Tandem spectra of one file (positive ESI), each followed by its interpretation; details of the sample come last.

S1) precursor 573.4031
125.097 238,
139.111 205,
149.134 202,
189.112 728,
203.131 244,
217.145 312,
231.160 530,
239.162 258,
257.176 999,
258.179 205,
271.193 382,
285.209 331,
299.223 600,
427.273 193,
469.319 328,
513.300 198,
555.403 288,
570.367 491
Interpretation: Not annotated. Elutes at 442 s.

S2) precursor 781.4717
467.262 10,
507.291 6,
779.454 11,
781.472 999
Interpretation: C40H70NaO13+; most likely C40H70O13 as [M+Na]+. No structure assigned. Another ion of the same compound would help confirm this. (p = 0.83). Elutes at 454 s.

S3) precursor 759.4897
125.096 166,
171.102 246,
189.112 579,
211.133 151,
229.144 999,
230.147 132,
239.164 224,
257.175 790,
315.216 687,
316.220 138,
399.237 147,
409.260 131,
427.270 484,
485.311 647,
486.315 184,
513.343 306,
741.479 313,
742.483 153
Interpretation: Best ion formula, uncertain: C40H71O13+. Another ion of the same compound would help confirm this. (p = 0.85). Elutes at 456 s.
Assigned peaks: 741.479 C40H69O12+ (H2O lost) | 513.343 C28H49O8+ | 485.311 C26H45O8+ | 427.270 C23H39O7+ | 409.260 C23H37O6+ | 399.237 C21H35O7+ | 315.216 C17H31O5+ | 257.175 C14H25O4+ | 239.164 C14H23O3+ | 229.144 C12H21O4+ | 211.133 C12H19O3+ | 189.112 C9H17O4+ | 171.102 C9H15O3+ | 125.096 C8H13O+

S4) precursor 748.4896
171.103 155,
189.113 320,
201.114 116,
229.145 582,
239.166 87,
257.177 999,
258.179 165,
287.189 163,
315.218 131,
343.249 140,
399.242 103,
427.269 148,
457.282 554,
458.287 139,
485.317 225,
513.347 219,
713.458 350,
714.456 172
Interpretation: Ranked ion formulas (unconfirmed): C42H71NO8P+, score 0.26. Elutes at 437 s.

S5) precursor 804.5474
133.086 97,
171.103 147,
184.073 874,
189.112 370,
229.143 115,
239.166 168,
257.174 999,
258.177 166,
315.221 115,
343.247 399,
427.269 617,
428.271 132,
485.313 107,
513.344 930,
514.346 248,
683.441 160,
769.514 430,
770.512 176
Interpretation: Tentatively the lipid PC 38:7 (C46H78NO8P, [M+H]+). A better scan would help confirm this. (p = 0.65). Elutes at 479 s.
Assigned peaks: 770.512 C45H73NO7P+ (CH6O lost) | 769.514 C46H74O7P+ (H2O + NH3 lost) | 343.247 C19H35O5+ | 257.174 C14H25O4+ | 229.143 C12H21O4+ | 189.112 C9H17O4+

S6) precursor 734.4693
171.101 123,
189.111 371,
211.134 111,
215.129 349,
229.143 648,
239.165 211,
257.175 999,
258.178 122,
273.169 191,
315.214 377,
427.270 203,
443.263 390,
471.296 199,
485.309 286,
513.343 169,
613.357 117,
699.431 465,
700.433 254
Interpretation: Precursor loses H2O + NH3 to 699.431. Ranked ion formulas (unconfirmed): C37H68NO13+, score 0.18. Elutes at 426 s.

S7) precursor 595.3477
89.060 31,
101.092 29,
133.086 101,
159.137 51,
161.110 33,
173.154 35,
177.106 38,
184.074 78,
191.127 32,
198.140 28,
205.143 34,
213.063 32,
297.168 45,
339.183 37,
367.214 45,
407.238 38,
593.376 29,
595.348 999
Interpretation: Fragments with one fitting formula: 89.060 C4H9O2+. Elutes at 434 s.

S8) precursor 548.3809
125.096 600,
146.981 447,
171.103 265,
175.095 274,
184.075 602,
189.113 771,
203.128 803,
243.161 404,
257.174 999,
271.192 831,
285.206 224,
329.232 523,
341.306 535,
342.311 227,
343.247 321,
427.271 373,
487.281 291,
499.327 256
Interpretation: No confident match or formula. Elutes at 429 s.

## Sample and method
Organism: Homo sapiens
Acquired on: maXis
Study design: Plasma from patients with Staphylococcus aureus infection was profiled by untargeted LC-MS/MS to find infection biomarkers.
This injection: material: plasma
Project: S aureus infection biomarkers
Accession: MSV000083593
